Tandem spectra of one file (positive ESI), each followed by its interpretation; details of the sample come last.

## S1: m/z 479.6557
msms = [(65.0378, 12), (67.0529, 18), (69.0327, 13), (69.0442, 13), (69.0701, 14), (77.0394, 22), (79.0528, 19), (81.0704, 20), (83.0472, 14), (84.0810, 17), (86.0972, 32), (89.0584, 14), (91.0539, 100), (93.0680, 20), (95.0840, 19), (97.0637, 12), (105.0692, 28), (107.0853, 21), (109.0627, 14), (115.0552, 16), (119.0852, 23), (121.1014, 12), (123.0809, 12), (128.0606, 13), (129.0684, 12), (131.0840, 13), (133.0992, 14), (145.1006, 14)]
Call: Low-mass fragments fit 123.0809 C8H11O+, 121.1014 C9H13+, 119.0852 C9H11+, 107.0853 C8H11+, 91.0539 C7H7+, 84.0810 C5H10N+, 81.0704 C6H9+, 69.0701 C5H9+. Often a marker: 91.0539 (benzyl or tropylium), 84.0810 (lysine or pipecolate immonium); isomers are possible. No confident formula. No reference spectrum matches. tR 460 s.

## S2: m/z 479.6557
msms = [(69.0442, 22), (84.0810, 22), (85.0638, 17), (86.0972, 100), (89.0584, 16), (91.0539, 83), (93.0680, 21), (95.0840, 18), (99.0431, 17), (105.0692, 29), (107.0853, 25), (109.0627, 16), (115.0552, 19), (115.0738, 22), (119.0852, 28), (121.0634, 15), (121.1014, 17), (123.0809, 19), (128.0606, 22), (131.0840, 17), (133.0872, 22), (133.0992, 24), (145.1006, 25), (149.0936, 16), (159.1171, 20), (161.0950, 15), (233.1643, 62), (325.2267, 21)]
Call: Low-mass fragments fit 159.1171 C12H15+, 123.0809 C8H11O+, 121.1014 C9H13+, 119.0852 C9H11+, 107.0853 C8H11+, 91.0539 C7H7+, 84.0810 C5H10N+. Often a marker: 91.0539 (benzyl or tropylium), 84.0810 (lysine or pipecolate immonium); isomers are possible. No confident formula. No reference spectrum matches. tR 460 s.

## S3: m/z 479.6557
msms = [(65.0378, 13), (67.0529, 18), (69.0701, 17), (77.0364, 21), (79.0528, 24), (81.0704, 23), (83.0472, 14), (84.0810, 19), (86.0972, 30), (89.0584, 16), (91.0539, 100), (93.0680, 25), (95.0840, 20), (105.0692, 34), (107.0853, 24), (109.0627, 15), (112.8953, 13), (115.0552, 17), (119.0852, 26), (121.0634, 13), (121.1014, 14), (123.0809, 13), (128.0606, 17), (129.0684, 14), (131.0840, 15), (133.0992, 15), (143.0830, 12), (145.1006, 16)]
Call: Low-mass fragments fit 123.0809 C8H11O+, 121.1014 C9H13+, 119.0852 C9H11+, 107.0853 C8H11+, 91.0539 C7H7+, 84.0810 C5H10N+, 81.0704 C6H9+, 69.0701 C5H9+. Often a marker: 91.0539 (benzyl or tropylium), 84.0810 (lysine or pipecolate immonium); isomers are possible. No confident formula. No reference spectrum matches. tR 460 s.

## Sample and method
Study organism: Water
Preparation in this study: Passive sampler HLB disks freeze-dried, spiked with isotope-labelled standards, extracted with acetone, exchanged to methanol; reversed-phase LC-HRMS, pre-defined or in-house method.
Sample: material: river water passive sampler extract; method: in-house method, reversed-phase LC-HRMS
